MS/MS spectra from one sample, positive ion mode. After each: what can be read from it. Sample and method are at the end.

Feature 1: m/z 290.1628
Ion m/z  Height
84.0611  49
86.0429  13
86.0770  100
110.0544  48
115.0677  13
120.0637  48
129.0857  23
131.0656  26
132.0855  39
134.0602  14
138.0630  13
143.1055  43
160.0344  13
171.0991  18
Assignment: Not annotated. Retention time: 2.0 min.

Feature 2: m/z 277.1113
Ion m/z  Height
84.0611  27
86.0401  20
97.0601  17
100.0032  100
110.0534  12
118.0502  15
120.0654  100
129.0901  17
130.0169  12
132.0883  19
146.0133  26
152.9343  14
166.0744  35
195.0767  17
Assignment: Small ions: 120.0654 C4H10NO3+, 118.0502 C4H8NO3+. Retention time: 2.0 min.

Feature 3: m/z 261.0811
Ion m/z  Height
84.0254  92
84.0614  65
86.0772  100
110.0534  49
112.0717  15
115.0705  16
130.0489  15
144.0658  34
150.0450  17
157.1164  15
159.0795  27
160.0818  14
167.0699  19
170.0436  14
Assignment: Unassigned. Retention time: 2.2 min.

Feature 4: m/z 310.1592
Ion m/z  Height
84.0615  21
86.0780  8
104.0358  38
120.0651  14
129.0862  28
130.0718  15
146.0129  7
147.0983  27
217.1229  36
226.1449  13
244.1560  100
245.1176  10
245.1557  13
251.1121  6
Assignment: Small ions: 120.0651 C4H10NO3+. Retention time: 2.5 min.

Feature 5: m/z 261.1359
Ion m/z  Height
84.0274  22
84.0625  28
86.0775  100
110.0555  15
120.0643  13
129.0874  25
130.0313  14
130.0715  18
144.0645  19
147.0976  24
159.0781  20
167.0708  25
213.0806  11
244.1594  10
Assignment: Unknown. Retention time: 2.2 min.

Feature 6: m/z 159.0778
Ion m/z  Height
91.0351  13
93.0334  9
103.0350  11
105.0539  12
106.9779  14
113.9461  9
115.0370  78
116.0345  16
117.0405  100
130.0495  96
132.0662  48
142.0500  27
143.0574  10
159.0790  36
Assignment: Precursor loses HCN to 132.0662. Small ions: 142.0500 C6H8NO3+, 132.0662 C5H10NO3+, 130.0495 C5H8NO3+, 116.0345 C4H6NO3+. Retention time: 1.9 min.

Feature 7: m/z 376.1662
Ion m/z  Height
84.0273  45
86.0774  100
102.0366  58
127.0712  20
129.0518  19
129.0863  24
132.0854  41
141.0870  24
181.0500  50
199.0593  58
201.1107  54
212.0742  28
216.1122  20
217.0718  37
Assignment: Tentative composition C19H23FN3O4+. A better scan would help confirm this. Retention time: 1.8 min.

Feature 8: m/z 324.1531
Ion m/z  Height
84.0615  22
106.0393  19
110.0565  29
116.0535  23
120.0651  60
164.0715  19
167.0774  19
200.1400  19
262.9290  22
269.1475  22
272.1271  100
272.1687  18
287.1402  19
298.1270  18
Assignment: Small ions: 120.0651 C4H10NO3+, 106.0393 C5H4N3+. Retention time: 2.0 min.

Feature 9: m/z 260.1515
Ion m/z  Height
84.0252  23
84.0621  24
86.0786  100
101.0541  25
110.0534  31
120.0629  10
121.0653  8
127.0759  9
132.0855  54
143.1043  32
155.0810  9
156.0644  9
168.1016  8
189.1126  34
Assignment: Small ions: 127.0759 C7H11O2+. Retention time: 1.8 min.

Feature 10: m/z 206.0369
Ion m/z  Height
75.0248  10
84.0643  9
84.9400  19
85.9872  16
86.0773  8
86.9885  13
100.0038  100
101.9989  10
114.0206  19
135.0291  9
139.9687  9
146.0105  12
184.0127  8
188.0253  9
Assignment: Unassigned. Retention time: 1.7 min.

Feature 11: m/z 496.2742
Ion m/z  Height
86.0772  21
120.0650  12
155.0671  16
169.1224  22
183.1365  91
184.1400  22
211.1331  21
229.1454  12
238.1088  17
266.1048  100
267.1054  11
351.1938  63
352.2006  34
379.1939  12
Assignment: Tentative composition C23H38N5O7+. A better scan would help confirm this. (p = 0.61). Retention time: 2.8 min.
Annotated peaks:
- m/z 120.0650 C4H10NO3+
- m/z 155.0671 C3H11N2O5+
- m/z 169.1224 C10H17O2+
- m/z 211.1331 C12H19O3+
- m/z 229.1454 C13H17N4+
- m/z 351.1938 C21H25N3O2+•
- m/z 352.2006 C21H26N3O2+ (loss of C2H12N2O5)

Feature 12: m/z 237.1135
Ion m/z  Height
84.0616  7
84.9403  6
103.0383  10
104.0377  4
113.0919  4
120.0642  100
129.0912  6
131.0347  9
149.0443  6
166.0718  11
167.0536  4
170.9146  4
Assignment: Small ions: 129.0912 C7H13O2+, 103.0383 C4H7O3+. Retention time: 1.9 min.

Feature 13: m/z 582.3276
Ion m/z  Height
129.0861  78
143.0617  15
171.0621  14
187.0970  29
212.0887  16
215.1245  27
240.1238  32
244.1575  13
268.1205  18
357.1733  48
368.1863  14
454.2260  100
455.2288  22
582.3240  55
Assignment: Likely formula C26H43N7O8 ([M+H]+, ion C26H44N7O8+). A better scan would help confirm this. (p = 0.72). Retention time: 1.7 min.
Annotated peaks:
- m/z 215.1245 C7H15N6O2+
- m/z 244.1575 C15H20N2O+•
- m/z 357.1733 C10H25N6O8+
- m/z 582.3240 C26H44N7O8+ (precursor)

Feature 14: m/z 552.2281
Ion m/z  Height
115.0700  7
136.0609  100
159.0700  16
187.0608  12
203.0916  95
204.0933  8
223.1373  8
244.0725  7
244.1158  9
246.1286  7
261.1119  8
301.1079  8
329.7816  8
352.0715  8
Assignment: Likely formula C24H33N5O10 ([M+H]+, ion C24H34N5O10+). Likely class: Polypeptides. A better scan would help confirm this. (p = 0.84). Retention time: 2.1 min.
Annotated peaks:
- m/z 244.0725 C12H10N3O3+
- m/z 246.1286 C18H16N+
- m/z 352.0715 C9H14N5O10+
Structure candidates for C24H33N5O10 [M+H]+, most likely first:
- CC(NC(=O)C(N)CC(=O)O)C(=O)NC(Cc1ccc(O)cc1)C(=O)N1CCCC1C(=O)NC(CO)C(=O)O, p=44%
- other, p=56%

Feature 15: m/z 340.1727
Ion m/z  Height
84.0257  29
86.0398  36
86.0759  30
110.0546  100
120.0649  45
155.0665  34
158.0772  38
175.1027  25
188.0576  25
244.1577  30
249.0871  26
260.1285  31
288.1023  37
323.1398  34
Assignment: Small ions: 120.0649 C4H10NO3+. Retention time: 2.0 min.

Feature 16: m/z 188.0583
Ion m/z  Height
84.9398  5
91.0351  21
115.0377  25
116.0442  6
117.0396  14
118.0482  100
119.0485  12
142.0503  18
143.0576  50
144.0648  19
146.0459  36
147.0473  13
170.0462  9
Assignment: Unknown. Retention time: 1.9 min.

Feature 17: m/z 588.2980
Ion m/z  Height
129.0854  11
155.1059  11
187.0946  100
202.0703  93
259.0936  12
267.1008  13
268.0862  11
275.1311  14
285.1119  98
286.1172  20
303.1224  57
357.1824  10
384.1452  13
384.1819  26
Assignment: Likely formula C24H41N7O10 ([M+H]+, ion C24H42N7O10+). Likely class: Carboxylic acids and derivatives. A better scan would help confirm this. (p = 0.88). Retention time: 1.9 min.
Annotated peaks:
- m/z 155.1059 C9H15O2+
- m/z 202.0703 C8H12NO5+
- m/z 267.1008 C17H15O3+
- m/z 268.0862 C18H10N3+

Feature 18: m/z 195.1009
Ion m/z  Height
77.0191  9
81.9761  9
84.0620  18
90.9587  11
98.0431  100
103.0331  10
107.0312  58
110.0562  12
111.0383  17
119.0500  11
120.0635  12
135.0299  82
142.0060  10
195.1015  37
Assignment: Tentative composition C11H15O3+. A better scan would help confirm this. Much of the strong signal is not assigned to this ion. Retention time: 2.1 min.

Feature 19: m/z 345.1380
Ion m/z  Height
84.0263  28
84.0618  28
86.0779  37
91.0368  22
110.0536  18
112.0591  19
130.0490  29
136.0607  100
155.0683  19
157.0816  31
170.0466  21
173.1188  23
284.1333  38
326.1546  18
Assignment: Small ions: 130.0490 C5H8NO3+. Retention time: 2.2 min.

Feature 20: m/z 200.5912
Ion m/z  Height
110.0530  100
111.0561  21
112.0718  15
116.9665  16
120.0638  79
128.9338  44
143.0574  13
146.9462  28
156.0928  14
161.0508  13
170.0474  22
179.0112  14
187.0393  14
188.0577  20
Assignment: Unknown. Retention time: 1.9 min.

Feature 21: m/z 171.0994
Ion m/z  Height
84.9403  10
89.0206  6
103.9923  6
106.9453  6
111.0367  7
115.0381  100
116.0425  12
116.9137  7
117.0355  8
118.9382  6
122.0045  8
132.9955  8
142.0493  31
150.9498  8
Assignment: Tentative composition C7H16NaO3+. A better scan would help confirm this. Much of the strong signal is not assigned to this ion. Retention time: 2.0 min.

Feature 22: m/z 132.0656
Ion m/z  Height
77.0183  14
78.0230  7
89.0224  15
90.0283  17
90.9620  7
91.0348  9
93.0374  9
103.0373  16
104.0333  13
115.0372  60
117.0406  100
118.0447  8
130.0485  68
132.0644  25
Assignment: Precursor loses C2H4 to 104.0333. Small ions: 104.0333 C3H6NO3+, 89.0224 C3H5O3+. Retention time: 1.9 min.

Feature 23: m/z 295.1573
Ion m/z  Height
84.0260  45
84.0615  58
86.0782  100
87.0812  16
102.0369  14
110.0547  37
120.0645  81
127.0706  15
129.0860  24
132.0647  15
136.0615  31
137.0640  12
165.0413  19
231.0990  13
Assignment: Unassigned. Retention time: 2.3 min.

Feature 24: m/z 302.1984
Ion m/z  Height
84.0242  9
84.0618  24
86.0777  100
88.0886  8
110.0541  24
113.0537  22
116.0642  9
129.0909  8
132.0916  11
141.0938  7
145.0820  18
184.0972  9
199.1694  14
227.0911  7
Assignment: Not annotated. Retention time: 2.1 min.

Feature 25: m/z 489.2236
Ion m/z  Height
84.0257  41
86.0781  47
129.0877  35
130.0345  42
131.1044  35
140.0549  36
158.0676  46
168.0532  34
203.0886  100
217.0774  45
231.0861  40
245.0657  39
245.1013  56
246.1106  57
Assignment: Unknown. Retention time: 1.7 min.

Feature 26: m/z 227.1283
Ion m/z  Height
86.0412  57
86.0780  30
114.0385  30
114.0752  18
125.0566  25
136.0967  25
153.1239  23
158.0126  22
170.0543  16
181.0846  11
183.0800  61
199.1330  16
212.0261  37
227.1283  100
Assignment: Precursor loses CO to 199.1330. Retention time: 2.5 min.

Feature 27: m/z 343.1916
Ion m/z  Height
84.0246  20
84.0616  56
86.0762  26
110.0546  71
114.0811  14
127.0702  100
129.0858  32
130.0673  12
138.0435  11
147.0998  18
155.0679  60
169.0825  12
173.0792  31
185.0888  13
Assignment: No annotation. Retention time: 1.8 min.

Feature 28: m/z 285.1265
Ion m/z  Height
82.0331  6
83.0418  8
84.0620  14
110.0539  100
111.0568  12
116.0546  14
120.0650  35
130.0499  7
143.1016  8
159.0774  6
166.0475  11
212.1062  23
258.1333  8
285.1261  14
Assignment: Small ions: 130.0499 C5H8NO3+, 120.0650 C4H10NO3+. Retention time: 1.8 min.

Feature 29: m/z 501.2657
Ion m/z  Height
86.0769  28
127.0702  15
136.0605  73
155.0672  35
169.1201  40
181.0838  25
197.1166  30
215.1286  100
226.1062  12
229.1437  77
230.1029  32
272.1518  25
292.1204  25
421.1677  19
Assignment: Unknown. Retention time: 2.7 min.

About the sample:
Acquired on: maXis
Time: 72 h anaerobic incubation
Run type: medium control
Medium: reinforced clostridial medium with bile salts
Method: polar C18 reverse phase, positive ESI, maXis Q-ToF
Strain: Lachnospiraceae sp. 2_1_58FAA
Extract: methanol
Study: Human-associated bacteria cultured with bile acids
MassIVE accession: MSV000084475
